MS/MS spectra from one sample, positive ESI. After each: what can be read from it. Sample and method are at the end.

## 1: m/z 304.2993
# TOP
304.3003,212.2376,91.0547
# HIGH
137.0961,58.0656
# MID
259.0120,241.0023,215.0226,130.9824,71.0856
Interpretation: Ion formula probably C21H38N+. Likely class: Benzene and substituted derivatives. Retention 8.2 min.
Peaks: 58.0656: C3H8N+; 71.0856: C5H11+; 91.0547: C7H7+; 212.2376: C14H30N+ loss of C7H8; 304.3003: precursor

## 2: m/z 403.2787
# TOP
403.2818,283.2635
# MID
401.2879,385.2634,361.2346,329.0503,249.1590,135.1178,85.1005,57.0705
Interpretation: Low-mass fragments fit 135.1178 C10H15+, 85.1005 C6H13+, 57.0705 C4H9+. Retention 8.2 min.

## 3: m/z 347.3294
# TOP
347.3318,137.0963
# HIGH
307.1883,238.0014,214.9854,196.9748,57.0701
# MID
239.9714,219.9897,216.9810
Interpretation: Low-mass fragments fit 137.0963 C9H13O+, 57.0701 C4H9+. Retention 8.4 min.

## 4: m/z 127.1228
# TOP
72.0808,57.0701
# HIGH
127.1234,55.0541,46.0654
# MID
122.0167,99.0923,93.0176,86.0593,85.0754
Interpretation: Ion C7H15N2+, likely [M+H]+ of C7H14N2; structure open. Retention 8.4 min.
Peaks: 46.0654: C2H8N+ loss of C5H7N; 55.0541: C4H7+ loss of C3H8N2; 57.0701: C4H9+ loss of C3H6N2; 72.0808: C4H10N+ loss of C3H5N; 85.0754: C4H9N2+ loss of C3H6; 99.0923: C5H11N2+ loss of C2H4; 127.1234: precursor

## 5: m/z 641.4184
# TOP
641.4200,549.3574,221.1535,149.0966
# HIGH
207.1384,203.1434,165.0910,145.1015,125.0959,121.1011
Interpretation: Composition C42H57O5+; not identified further. Retention 8.5 min.
Ranked candidates for C42H58O6 [M+H-H2O]+: Fucoxanthin, CC(=O)OC1CC(C)(C)C(=C=CC(C)=CC=CC(C)=CC=CC=C(C)C=CC=C(C)C(=O)CC23OC2(C)CC(O)CC3(C)C)C(C)(O)C1 (23%); something else (77%)
Peaks: 121.1011: C9H13+; 125.0959: C8H13O+; 145.1015: C11H13+; 149.0966: C10H13O+; 165.0910: C10H13O2+; 203.1434: C14H19O+; 207.1384: C13H19O2+; 221.1535: C14H21O2+; 549.3574: C35H49O5+ loss of C7H8; 641.4200: precursor

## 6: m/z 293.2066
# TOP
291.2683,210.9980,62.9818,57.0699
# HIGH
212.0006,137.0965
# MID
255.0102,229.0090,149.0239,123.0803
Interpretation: Ion formula probably C16H30NaO3+. This ion alone may not settle the call. Some main peaks are unassigned, so the spectrum may be mixed. Retention 8.7 min.

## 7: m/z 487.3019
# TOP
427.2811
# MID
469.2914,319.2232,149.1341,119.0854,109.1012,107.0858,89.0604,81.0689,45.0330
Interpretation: Ion C27H44NaO6+, likely [M+Na]+ of C27H44O6; structure open. Retention 9.5 min.
Peaks: 45.0330: C2H5O+; 107.0858: C8H11+; 109.1012: C8H13+; 119.0854: C9H11+; 319.2232: C18H32NaO3+; 427.2811: C25H40NaO4+ loss of C2H4O2; 469.2914: C27H42NaO5+ loss of H2O

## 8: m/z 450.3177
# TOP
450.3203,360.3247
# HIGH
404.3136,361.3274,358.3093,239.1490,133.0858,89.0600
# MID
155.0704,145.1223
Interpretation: Ion formula probably C24H45NNaO5+. This ion alone may not settle the call. Retention 9.8 min.
Peaks: 145.1223: C8H17O2+; 155.0704: C8H11O3+; 404.3136: C23H43NNaO3+ loss of CH2O2; 450.3203: precursor

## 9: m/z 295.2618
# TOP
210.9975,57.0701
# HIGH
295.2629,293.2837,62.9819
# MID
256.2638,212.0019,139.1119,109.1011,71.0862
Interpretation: Low-mass fragments fit 139.1119 C9H15O+, 109.1011 C8H13+, 71.0862 C5H11+, 57.0701 C4H9+. Retention 9.9 min.

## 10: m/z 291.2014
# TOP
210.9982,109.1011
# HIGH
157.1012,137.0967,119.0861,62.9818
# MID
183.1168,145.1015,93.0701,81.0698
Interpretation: Low-mass fragments fit 81.0698 C6H9+. Retention 9.9 min.

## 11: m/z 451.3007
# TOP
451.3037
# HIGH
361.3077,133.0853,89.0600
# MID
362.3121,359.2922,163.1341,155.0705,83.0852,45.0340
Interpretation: Ion C24H44NaO6+, likely [M+Na]+ of C24H44O6; structure open. A better scan would help confirm this. Retention 10.0 min.
Peaks: 45.0340: C2H5O+; 83.0852: C6H11+; 155.0705: C8H11O3+; 359.2922: C22H40NaO2+ loss of C2H4O4; 361.3077: C22H42NaO2+ loss of C2H2O4; 451.3037: precursor

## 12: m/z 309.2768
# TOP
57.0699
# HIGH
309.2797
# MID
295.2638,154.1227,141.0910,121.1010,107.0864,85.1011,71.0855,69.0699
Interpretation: Ion C20H37O2+, likely [M+H]+ of C20H36O2; structure open. Retention 10.0 min.
Peaks: 57.0699: C4H9+; 69.0699: C5H9+; 71.0855: C5H11+; 85.1011: C6H13+; 107.0864: C8H11+; 121.1010: C9H13+; 141.0910: C8H13O2+; 295.2638: C19H35O2+ loss of CH2; 309.2797: precursor

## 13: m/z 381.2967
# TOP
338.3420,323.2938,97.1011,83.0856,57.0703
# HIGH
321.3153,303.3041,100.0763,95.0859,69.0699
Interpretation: Low-mass fragments fit 100.0763 C5H10NO+, 97.1011 C7H13+, 95.0859 C7H11+, 83.0856 C6H11+, 69.0699 C5H9+, 57.0703 C4H9+. Retention 10.2 min.

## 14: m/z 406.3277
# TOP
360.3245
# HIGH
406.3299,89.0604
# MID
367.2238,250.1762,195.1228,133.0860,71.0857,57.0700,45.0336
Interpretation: Ion C25H44NO3+, likely [M+H]+ of C25H43NO3; structure open. Retention 10.2 min.
Peaks: 45.0336: C2H5O+; 57.0700: C4H9+; 71.0857: C5H11+; 360.3245: C24H42NO+ loss of CH2O2; 406.3299: precursor

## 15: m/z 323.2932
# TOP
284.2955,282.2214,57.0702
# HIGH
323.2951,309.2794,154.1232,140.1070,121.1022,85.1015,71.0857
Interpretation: Ion formula probably C21H39O2+. Possibly formed in the source. Retention 10.2 min.
Peaks: 57.0702: C4H9+; 71.0857: C5H11+; 85.1015: C6H13+; 309.2794: C20H37O2+ loss of CH2; 323.2951: precursor

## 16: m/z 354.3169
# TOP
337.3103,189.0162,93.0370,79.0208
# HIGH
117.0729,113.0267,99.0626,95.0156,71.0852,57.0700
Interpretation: Low-mass fragments fit 71.0852 C5H11+, 57.0700 C4H9+. Retention 10.4 min.

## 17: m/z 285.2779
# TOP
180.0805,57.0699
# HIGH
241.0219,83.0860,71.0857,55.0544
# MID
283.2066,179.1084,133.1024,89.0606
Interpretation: Ion C18H37O2+, likely [M+H]+ of C18H36O2; structure open. Likely class: Fatty Acyls. Retention 10.5 min.
Peaks: 55.0544: C4H7+; 57.0699: C4H9+; 71.0857: C5H11+; 83.0860: C6H11+

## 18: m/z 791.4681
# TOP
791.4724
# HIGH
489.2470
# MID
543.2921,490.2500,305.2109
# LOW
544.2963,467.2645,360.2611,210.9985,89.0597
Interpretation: Low-mass fragments fit 89.0597 C4H9O2+. Retention 10.5 min.

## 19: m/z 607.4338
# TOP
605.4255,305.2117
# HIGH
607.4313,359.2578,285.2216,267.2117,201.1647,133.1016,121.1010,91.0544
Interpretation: Ion formula probably C39H59O5+. Retention 10.5 min.
Peaks: 91.0544: C7H7+; 121.1010: C9H13+; 133.1016: C10H13+; 201.1647: C15H21+; 267.2117: C20H27+; 285.2216: C20H29O+; 305.2117: C19H29O3+; 359.2578: C23H35O3+

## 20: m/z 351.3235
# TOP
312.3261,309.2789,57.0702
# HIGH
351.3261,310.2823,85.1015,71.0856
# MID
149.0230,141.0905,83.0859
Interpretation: Losses from the precursor: C3H6 to 309.2789. Low-mass fragments fit 85.1015 C6H13+, 83.0859 C6H11+, 71.0856 C5H11+, 57.0702 C4H9+. Retention 10.6 min.

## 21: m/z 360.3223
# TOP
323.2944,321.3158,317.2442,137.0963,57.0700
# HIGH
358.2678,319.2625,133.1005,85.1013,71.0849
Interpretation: Probably FA 22:1 amide, C22H43NO, as [M+Na]+. This ion alone may not settle the call. Retention 10.6 min.
Peaks: 57.0700: C4H9+; 71.0849: C5H11+; 85.1013: C6H13+; 133.1005: C10H13+; 137.0963: C9H13O+; 321.3158: C22H41O+ loss of H2NNa

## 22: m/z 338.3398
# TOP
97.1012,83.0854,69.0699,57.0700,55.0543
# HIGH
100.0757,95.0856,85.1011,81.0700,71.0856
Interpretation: Ion C22H44NO+, likely [M+H]+ of C22H43NO; structure open. Likely class: Fatty Acyls. Retention 10.7 min.
Peaks: 55.0543: C4H7+; 57.0700: C4H9+; 69.0699: C5H9+; 71.0856: C5H11+; 81.0700: C6H9+; 83.0854: C6H11+; 85.1011: C6H13+; 95.0856: C7H11+; 97.1012: C7H13+; 100.0757: C5H10NO+

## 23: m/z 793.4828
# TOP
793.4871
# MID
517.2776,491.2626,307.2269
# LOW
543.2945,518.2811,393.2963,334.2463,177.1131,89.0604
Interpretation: Low-mass fragments fit 89.0604 C4H9O2+. Retention 10.7 min.

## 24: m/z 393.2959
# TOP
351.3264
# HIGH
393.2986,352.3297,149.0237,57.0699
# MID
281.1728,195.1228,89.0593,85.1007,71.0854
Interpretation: Ion formula probably C22H42NaO4+. Some main peaks are unassigned, so the spectrum may be mixed. Retention 10.7 min.

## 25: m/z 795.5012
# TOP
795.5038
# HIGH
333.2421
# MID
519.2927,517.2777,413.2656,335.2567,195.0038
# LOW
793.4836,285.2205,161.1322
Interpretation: Low-mass fragments fit 161.1322 C12H17+. Retention 10.8 min.

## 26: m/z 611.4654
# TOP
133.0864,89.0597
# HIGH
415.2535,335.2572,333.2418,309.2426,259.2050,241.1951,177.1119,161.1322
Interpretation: Composition C39H63O5+; not identified further. A better scan would help confirm this. Retention 10.9 min.
Peaks: 161.1322: C12H17+; 241.1951: C18H25+; 259.2050: C18H27O+; 309.2426: C19H33O3+; 333.2418: C21H33O3+; 335.2572: C21H35O3+

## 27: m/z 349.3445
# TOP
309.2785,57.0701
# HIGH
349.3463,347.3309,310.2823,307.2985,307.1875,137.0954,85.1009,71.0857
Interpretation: Low-mass fragments fit 85.1009 C6H13+, 71.0857 C5H11+, 57.0701 C4H9+. Retention 10.9 min.

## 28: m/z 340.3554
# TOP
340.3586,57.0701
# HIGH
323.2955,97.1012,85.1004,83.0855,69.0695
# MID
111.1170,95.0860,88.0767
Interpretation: Ion formula probably C22H46NO+. The call may need more than this one scan. Retention 11.0 min.
Ranked candidates for C22H45NO [M+H]+: Docosanamide, CCCCCCCCCCCCCCCCCCCCCC(N)=O (23%); 4-octadecylmorpholine, CCCCCCCCCCCCCCCCCCN1CCOCC1 (4%); something else (73%)
Peaks: 57.0701: C4H9+; 69.0695: C5H9+; 83.0855: C6H11+; 85.1004: C6H13+; 95.0860: C7H11+; 97.1012: C7H13+; 111.1170: C8H15+; 340.3586: precursor

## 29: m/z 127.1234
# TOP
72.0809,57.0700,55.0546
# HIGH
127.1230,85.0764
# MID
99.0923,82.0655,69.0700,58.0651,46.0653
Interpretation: Ion C7H15N2+, likely [M+H]+ of C7H14N2; structure open. Retention 11.1 min.
Peaks: 46.0653: C2H8N+ loss of C5H7N; 55.0546: C4H7+ loss of C3H8N2; 57.0700: C4H9+ loss of C3H6N2; 58.0651: C3H8N+ loss of C4H7N; 69.0700: C5H9+ loss of C2H6N2; 72.0809: C4H10N+ loss of C3H5N; 82.0655: C5H8N+ loss of C2H7N; 85.0764: C4H9N2+ loss of C3H6; 99.0923: C5H11N2+ loss of C2H4; 127.1230: precursor

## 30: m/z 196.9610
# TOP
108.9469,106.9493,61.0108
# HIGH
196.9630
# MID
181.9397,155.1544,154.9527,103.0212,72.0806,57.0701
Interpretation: Ion formula probably C5H10BrOS+. Retention 11.1 min.
Ranked candidates for C5H10BrOS [M]+: C[S+](C)CC(=O)CBr (in silico) (5%); CC(Br)C(=O)[S+](C)C (in silico) (4%); CC(=O)C(Br)[S+](C)C (in silico) (3%); something else (88%)
Peaks: 57.0701: C4H9+; 61.0108: C2H5S+; 103.0212: C4H7OS+ loss of CH3Br; 106.9493: C2H4Br+ loss of C3H6OS; 154.9527: C3H8BrS+ loss of C2H2O; 196.9630: precursor

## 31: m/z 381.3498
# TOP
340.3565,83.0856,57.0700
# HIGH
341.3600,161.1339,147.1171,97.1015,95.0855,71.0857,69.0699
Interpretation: Low-mass fragments fit 147.1171 C11H15+, 97.1015 C7H13+, 95.0855 C7H11+, 83.0856 C6H11+, 71.0857 C5H11+, 69.0699 C5H9+, 57.0700 C4H9+. Retention 11.1 min.

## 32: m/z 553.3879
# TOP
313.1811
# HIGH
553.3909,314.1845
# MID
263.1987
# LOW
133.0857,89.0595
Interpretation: Ion C30H58NaO5S+, likely [M+Na]+ of C30H58O5S; structure open. Retention 11.3 min.
Ranked candidates for C30H58O5S [M+Na]+: Didodecyl 3,3'-sulphinylbispropionate, CCCCCCCCCCCCOC(=O)CC[S+]([O-])CCC(=O)OCCCCCCCCCCCC (37%); something else (63%)
Peaks: 263.1987: C15H28NaO2+; 313.1811: C15H30NaO3S+; 553.3909: precursor

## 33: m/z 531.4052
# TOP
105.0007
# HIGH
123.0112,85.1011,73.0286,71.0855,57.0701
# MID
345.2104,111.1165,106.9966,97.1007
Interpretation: Likely CCCCCCCCCCCCOC(=O)CCSCCC(=O)OCCCCCCC(O)CCCCC or a close isomer (C30H58O5S, [M+H]+). Likely class: Carboxylic acids and derivatives. Retention 11.3 min.
Ranked candidates for C30H58O5S [M+H]+: Didodecyl 3,3'-sulphinylbispropionate, CCCCCCCCCCCCOC(=O)CC[S+]([O-])CCC(=O)OCCCCCCCCCCCC (30%); CCCCCCCCCCCCOC(=O)CCSCCC(=O)OCCCCCCC(O)CCCCC (5%); CCCCCCCCCCCCOC(=O)CCSCC(O)C(=O)OCCCCCCCCCCCC (4%); CC(C)CCCCCCCCCOC(=O)CC[S+]([O-])CCC(=O)OCCCCCCCCCC(C)C (in silico) (3%); CCCCCCCCCCCCOC(=O)CCSCCC(=O)OCCCCCCCCCCCCO (in silico) (3%); something else (55%)
Peaks: 57.0701: C4H9+; 71.0855: C5H11+; 73.0286: C3H5O2+; 85.1011: C6H13+; 97.1007: C7H13+; 105.0007: C3H5O2S+; 106.9966: C2H3O5+; 111.1165: C8H15+; 123.0112: C3H7O3S+; 345.2104: C18H33O4S+

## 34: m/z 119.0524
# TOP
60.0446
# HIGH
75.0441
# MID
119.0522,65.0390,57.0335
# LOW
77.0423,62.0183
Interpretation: Ion formula probably C5H11OS+. The call may need more than this one scan. Some main peaks are unassigned, so the spectrum may be mixed. Retention 11.5 min.

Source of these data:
Sample origin: Taonia atomaria
Mass spectrometer: LCMS-qTOF
Preparation in this study: Algal surface extracted for 5 seconds with methanol; analysed by LC-qTOF mass spectrometry.
Material: algal surface extract
Extract: methanol, 5 s surface rinse
Dataset: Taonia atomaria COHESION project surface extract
Keywords: Seaweed, Surface, Brown algae, Surface metabolites
Repository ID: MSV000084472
